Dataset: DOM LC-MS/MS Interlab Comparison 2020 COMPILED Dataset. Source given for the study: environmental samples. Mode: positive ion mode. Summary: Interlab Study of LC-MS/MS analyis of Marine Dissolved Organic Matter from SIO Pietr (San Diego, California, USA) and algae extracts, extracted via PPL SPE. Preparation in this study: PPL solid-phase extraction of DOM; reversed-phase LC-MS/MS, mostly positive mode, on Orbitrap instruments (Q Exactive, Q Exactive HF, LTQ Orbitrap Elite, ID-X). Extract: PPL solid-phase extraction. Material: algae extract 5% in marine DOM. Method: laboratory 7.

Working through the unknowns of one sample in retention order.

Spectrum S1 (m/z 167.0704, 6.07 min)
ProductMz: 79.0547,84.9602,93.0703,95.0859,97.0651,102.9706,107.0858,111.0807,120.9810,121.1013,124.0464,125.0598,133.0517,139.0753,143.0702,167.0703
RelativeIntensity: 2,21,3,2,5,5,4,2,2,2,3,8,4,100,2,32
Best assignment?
Tentative composition C9H11O3+.
Candidates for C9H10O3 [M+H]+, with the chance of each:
  0.14 3,5-Dimethoxybenzaldehyde, COc1cc(C=O)cc(OC)c1
  0.86 something else
Peak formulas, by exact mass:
  167.0703 precursor
  139.0753 C8H11O2+ (CO lost)
  125.0598 C7H9O2+ (C2H2O lost)
  97.0651 C6H9O+ (C3H2O2 lost)

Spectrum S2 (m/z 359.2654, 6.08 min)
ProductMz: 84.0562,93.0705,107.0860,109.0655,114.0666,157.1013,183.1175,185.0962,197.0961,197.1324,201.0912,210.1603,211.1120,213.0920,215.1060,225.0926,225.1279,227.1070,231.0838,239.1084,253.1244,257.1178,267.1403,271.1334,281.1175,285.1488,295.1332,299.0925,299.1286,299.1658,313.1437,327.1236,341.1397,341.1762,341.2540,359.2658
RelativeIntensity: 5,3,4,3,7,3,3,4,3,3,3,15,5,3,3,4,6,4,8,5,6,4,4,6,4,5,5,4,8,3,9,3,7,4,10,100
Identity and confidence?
Tentative composition C17H35N4O4+. This scan alone may not settle the call.

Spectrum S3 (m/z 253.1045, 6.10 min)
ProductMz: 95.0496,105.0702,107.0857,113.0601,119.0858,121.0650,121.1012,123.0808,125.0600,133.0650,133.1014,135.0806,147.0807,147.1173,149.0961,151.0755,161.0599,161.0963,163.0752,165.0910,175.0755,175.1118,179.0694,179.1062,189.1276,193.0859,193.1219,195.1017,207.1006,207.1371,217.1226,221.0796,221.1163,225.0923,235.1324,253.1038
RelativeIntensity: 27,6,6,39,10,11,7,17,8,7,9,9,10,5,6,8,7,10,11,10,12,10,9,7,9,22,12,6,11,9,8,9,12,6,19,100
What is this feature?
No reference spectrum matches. No confident formula. Mass differences fit CH4O to 221.0796, CH2O2 to 207.1006. Small ions: 125.0600 C7H9O2+, 123.0808 C8H11O+, 121.1012 C9H13+, 113.0601 C6H9O2+, 107.0857 C8H11+, 95.0496 C6H7O+.

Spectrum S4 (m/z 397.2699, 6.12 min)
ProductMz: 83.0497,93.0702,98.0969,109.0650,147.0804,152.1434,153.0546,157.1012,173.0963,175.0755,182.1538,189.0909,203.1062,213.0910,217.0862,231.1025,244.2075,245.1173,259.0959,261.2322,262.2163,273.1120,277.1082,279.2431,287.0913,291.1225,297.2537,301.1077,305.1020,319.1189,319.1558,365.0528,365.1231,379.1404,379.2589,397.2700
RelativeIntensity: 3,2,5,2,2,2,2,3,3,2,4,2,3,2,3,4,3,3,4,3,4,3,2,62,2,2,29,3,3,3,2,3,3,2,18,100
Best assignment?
Tentative composition C21H37N2O5+. Another ion of the same compound would help confirm this.
Peak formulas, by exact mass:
  397.2700 precursor
  297.2537 C17H33N2O2+
  279.2431 C17H31N2O+
  244.2075 C17H26N+
  217.0862 C13H13O3+
  182.1538 C11H20NO+
  173.0963 C12H13O+
  157.1012 C12H13+
  98.0969 C6H12N+
  83.0497 C5H7O+

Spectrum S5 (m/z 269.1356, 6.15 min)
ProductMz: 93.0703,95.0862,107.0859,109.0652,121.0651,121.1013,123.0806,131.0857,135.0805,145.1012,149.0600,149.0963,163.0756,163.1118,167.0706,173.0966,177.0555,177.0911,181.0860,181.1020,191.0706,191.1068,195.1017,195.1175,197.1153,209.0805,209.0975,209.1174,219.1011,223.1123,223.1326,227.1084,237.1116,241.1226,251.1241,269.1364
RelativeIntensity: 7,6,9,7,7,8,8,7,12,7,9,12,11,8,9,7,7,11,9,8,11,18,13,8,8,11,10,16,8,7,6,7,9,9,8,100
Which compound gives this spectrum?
Tentative composition C12H22NaO5+. Another ion of the same compound would help confirm this.
Peak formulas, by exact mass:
  269.1364 precursor
  209.1174 C12H17O3+ (H5NaO2 lost)
  197.1153 C9H18NaO3+ (C3H4O2 lost)
  195.1017 C11H15O3+ (CH7NaO2 lost)
  191.1068 C12H15O2+ (H7NaO3 lost)
  181.0860 C10H13O3+ (C2H9NaO2 lost)
  177.0911 C11H13O2+ (CH9NaO3 lost)
  173.0966 C12H13O+ (H9NaO4 lost)
  167.0706 C9H11O3+
  163.1118 C11H15O+
  163.0756 C10H11O2+
  149.0963 C10H13O+
  149.0600 C9H9O2+
  145.1012 C11H13+
  135.0805 C9H11O+
  131.0857 C10H11+
  123.0806 C8H11O+
  121.1013 C9H13+
  121.0651 C8H9O+
  109.0652 C7H9O+
  107.0859 C8H11+
  95.0862 C7H11+
  93.0703 C7H9+

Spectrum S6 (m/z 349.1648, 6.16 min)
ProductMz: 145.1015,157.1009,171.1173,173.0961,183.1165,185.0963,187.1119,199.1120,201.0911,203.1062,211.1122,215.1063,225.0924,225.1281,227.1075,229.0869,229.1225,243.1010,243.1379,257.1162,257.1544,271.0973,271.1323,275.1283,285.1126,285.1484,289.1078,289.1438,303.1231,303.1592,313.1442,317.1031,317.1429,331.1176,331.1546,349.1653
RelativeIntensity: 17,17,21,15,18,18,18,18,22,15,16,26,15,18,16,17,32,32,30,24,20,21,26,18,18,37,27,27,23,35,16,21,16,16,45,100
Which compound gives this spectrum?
Likely formula C19H24O6 ([M+H]+, ion C19H25O6+).
Peak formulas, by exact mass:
  349.1653 precursor
  331.1546 C19H23O5+ (H2O lost)
  313.1442 C19H21O4+ (2 H2O lost)
  303.1592 C18H23O4+ (CH2O2 lost)
  303.1231 C17H19O5+ (C2H6O lost)
  289.1438 C17H21O4+ (C2H4O2 lost)
  289.1078 C16H17O5+ (C3H8O lost)
  285.1484 C18H21O3+ (CH2O2 + H2O lost)
  285.1126 C17H17O4+ (C2H8O2 lost)
  275.1283 C16H19O4+ (C3H6O2 lost)
  271.0973 C16H15O4+ (C3H10O2 lost)
  257.1544 C17H21O2+ (C2H4O4 lost)
  243.1379 C16H19O2+
  229.1225 C15H17O2+
  229.0869 C14H13O3+
  227.1075 C15H15O2+
  225.1281 C16H17O+
  211.1122 C15H15O+
  201.0911 C13H13O2+
  199.1120 C14H15O+
  187.1119 C13H15O+
  185.0963 C13H13O+
  183.1165 C14H15+
  173.0961 C12H13O+
  171.1173 C13H15+
  157.1009 C12H13+
  145.1015 C11H13+

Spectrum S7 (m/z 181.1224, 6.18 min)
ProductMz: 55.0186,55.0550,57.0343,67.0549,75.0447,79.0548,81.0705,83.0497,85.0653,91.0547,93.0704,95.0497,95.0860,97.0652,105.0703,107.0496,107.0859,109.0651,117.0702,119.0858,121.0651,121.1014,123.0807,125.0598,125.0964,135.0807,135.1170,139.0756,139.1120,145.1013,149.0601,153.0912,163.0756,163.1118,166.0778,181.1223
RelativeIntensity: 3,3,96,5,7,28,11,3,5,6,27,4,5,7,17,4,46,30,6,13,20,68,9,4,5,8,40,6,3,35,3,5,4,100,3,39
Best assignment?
Likely formula C11H16O2 ([M+H]+, ion C11H17O2+).
Peak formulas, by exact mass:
  181.1223 precursor
  163.1118 C11H15O+ (H2O lost)
  153.0912 C9H13O2+ (C2H4 lost)
  145.1013 C11H13+ (2 H2O lost)
  139.0756 C8H11O2+ (C3H6 lost)
  135.1170 C10H15+ (CH2O2 lost)
  135.0807 C9H11O+ (C2H6O lost)
  125.0964 C8H13O+ (C3H4O lost)
  123.0807 C8H11O+ (C3H6O lost)
  121.1014 C9H13+ (C2H4O2 lost)
  121.0651 C8H9O+ (C3H8O lost)
  119.0858 C9H11+ (C2H6O2 lost)
  117.0702 C9H9+ (C2H8O2 lost)
  109.0651 C7H9O+ (C4H8O lost)
  107.0859 C8H11+ (C3H6O2 lost)
  105.0703 C8H9+ (C3H8O2 lost)
  97.0652 C6H9O+ (C5H8O lost)
  95.0860 C7H11+ (C4H6O2 lost)
  93.0704 C7H9+ (C4H8O2 lost)
  91.0547 C7H7+ (C4H10O2 lost)
  85.0653 C5H9O+ (C6H8O lost)
  81.0705 C6H9+
  79.0548 C6H7+
  75.0447 C3H7O2+
  67.0549 C5H7+
  57.0343 C3H5O+

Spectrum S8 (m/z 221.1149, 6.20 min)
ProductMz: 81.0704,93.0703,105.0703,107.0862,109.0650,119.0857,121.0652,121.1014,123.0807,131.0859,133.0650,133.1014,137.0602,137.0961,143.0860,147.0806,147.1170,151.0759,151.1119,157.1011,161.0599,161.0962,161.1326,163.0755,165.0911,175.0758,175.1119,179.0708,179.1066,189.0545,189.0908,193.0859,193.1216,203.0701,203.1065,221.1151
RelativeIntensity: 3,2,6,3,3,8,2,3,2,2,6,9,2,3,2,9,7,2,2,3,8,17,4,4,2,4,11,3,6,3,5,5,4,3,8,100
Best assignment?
Likely formula C11H18O3 ([M+Na]+, ion C11H18NaO3+).
Peak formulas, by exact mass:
  221.1151 precursor
  179.1066 C11H15O2+ (H3NaO lost)
  165.0911 C10H13O2+ (CH5NaO lost)
  161.0962 C11H13O+ (H5NaO2 lost)
  151.1119 C10H15O+ (CH3NaO2 lost)
  151.0759 C9H11O2+ (C2H7NaO lost)
  147.1170 C11H15+ (H3NaO3 lost)
  147.0806 C10H11O+ (CH7NaO2 lost)
  143.0860 C11H11+ (H7NaO3 lost)
  137.0961 C9H13O+ (C2H5NaO2 lost)
  137.0602 C8H9O2+ (C3H9NaO lost)
  133.1014 C10H13+ (CH5NaO3 lost)
  133.0650 C9H9O+ (C2H9NaO2 lost)
  131.0859 C10H11+ (CH7NaO3 lost)
  123.0807 C8H11O+ (C3H7NaO2 lost)
  121.1014 C9H13+
  121.0652 C8H9O+
  119.0857 C9H11+
  109.0650 C7H9O+
  107.0862 C8H11+
  105.0703 C8H9+
  93.0703 C7H9+
  81.0704 C6H9+
